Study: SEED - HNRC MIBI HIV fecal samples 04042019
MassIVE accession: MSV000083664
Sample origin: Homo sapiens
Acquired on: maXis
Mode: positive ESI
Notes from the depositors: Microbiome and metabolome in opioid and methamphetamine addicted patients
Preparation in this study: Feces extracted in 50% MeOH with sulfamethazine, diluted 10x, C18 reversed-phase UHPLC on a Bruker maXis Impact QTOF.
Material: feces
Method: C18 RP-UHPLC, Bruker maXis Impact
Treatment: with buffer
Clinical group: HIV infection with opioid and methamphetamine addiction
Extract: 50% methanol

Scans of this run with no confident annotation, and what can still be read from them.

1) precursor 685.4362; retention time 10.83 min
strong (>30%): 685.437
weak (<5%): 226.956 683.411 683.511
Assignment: Composition C42H63NaO4P+; not identified further. Another ion of the same compound would help confirm this.

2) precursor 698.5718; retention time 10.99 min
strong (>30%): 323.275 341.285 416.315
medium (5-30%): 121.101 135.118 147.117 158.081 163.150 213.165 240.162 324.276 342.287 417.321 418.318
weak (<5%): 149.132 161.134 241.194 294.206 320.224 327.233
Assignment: Composition C44H76NO5+; not identified further.

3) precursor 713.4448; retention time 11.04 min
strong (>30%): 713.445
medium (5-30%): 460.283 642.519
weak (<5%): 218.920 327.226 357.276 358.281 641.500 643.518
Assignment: Ion formula probably C37H62N4NaO8+. A better scan would help confirm this. (p = 0.84).
Peaks: 713.445 = C37H62N4NaO8+ precursor; 460.283 = C28H39NNaO3+; 357.276 = C19H37N2O4+; 327.226 = C15H32N2NaO4+
Chance of each structure for C37H62N4O8 [M+Na]+: 37% Veraguamide G, C=CCCCC1OC(=O)C(C(C)C)N(C)C(=O)C2CCCN2C(=O)C(C(C)CC)OC(=O)C(C(C)C)N(C)C(=O)C(C(C)C)N=C(O)C1C; 63% other
